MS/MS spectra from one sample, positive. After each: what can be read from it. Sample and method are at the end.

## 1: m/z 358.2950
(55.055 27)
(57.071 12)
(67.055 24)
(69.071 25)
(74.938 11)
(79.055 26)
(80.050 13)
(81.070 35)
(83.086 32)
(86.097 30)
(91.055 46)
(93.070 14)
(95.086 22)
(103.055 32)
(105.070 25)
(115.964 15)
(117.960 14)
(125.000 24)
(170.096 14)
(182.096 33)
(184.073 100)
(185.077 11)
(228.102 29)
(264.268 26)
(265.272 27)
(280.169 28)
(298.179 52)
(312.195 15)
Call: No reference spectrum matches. Formula: undetermined. Fragments with one fitting formula: 105.070 C8H9+, 103.055 C8H7+, 95.086 C7H11+, 93.070 C7H9+, 91.055 C7H7+, 86.097 C5H12N+, 83.086 C6H11+, 81.070 C6H9+, 80.050 C5H6N+, 79.055 C6H7+, 69.071 C5H9+, 67.055 C5H7+, 57.071 C4H9+, 55.055 C4H7+. Often a marker: 91.055 (benzyl or tropylium); isomers are possible. RT = 6.7 min

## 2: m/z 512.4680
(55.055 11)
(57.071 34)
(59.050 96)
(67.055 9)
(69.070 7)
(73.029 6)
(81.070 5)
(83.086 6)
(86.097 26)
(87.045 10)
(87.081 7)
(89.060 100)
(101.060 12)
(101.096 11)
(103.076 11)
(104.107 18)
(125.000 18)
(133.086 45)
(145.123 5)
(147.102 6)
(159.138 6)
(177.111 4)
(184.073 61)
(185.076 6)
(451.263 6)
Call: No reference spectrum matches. Formula: undetermined. Fragments with one fitting formula: 104.107 C5H14NO+, 89.060 C4H9O2+, 87.045 C4H7O2+, 86.097 C5H12N+, 83.086 C6H11+, 81.070 C6H9+, 73.029 C3H5O2+, 69.070 C5H9+, 67.055 C5H7+, 59.050 C3H7O+, 57.071 C4H9+, 55.055 C4H7+. Often a marker: 104.107 (choline), 89.060 (polyethylene glycol unit); isomers are possible. RT = 6.7 min

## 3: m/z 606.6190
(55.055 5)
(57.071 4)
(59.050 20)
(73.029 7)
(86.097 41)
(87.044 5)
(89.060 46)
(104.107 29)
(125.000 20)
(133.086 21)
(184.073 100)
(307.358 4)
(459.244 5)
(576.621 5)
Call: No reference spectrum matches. Formula: undetermined. Fragments with one fitting formula: 104.107 C5H14NO+, 89.060 C4H9O2+, 87.044 C4H7O2+, 86.097 C5H12N+, 73.029 C3H5O2+, 59.050 C3H7O+. Often a marker: 104.107 (choline), 89.060 (polyethylene glycol unit); isomers are possible. RT = 6.7 min

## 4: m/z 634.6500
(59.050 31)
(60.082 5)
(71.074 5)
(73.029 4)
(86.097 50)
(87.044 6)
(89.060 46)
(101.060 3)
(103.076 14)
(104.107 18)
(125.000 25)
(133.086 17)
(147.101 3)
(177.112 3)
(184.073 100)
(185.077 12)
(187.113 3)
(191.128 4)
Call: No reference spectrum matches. Formula: undetermined. Fragments with one fitting formula: 104.107 C5H14NO+, 89.060 C4H9O2+, 87.044 C4H7O2+, 86.097 C5H12N+, 59.050 C3H7O+. Often a marker: 104.107 (choline), 89.060 (polyethylene glycol unit); isomers are possible. RT = 6.7 min

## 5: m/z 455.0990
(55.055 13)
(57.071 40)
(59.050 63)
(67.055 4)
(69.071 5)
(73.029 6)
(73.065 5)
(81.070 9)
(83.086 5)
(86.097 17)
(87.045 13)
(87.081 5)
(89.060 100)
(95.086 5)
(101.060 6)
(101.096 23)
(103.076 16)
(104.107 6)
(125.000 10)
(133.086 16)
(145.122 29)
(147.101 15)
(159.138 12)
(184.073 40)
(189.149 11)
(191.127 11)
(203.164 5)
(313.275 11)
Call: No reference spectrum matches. Formula: undetermined. Fragments with one fitting formula: 104.107 C5H14NO+, 89.060 C4H9O2+, 87.045 C4H7O2+, 86.097 C5H12N+, 83.086 C6H11+, 81.070 C6H9+, 73.029 C3H5O2+, 69.071 C5H9+, 59.050 C3H7O+, 57.071 C4H9+, 55.055 C4H7+. Often a marker: 89.060 (polyethylene glycol unit); isomers are possible. RT = 6.7 min

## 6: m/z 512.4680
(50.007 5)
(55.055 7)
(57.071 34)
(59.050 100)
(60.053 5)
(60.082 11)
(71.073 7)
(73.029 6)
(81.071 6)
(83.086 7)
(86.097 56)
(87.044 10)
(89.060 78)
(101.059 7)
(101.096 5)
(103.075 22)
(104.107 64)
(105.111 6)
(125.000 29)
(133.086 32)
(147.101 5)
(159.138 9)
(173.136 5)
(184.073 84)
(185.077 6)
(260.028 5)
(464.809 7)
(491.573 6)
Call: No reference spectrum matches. Formula: undetermined. Fragments with one fitting formula: 104.107 C5H14NO+, 89.060 C4H9O2+, 87.044 C4H7O2+, 86.097 C5H12N+, 83.086 C6H11+, 81.071 C6H9+, 73.029 C3H5O2+, 60.082 C3H10N+, 59.050 C3H7O+, 57.071 C4H9+, 55.055 C4H7+. Often a marker: 104.107 (choline), 89.060 (polyethylene glycol unit); isomers are possible. RT = 6.7 min

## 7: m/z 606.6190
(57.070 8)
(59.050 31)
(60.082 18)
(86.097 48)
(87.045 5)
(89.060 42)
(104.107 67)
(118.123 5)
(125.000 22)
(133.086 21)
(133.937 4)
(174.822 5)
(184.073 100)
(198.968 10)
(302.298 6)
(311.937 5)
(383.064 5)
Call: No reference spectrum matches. Formula: undetermined. Fragments with one fitting formula: 104.107 C5H14NO+, 89.060 C4H9O2+, 87.045 C4H7O2+, 86.097 C5H12N+, 60.082 C3H10N+, 59.050 C3H7O+, 57.070 C4H9+. Often a marker: 104.107 (choline), 89.060 (polyethylene glycol unit); isomers are possible. RT = 6.7 min

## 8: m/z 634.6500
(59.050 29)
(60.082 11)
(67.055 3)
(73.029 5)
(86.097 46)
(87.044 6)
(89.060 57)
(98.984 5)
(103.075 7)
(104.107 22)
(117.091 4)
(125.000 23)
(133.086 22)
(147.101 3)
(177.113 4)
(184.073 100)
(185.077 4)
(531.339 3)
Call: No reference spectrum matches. Formula: undetermined. Fragments with one fitting formula: 104.107 C5H14NO+, 89.060 C4H9O2+, 87.044 C4H7O2+, 86.097 C5H12N+, 60.082 C3H10N+, 59.050 C3H7O+. Often a marker: 104.107 (choline), 89.060 (polyethylene glycol unit); isomers are possible. RT = 6.7 min

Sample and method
Organism or sample type: Papio
Acquired on: Q Exactive
Preparation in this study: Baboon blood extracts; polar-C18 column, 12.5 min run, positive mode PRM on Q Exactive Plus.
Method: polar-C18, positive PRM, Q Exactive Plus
Material: blood
Title: Massive UTEP BB Pos PRM 04192019
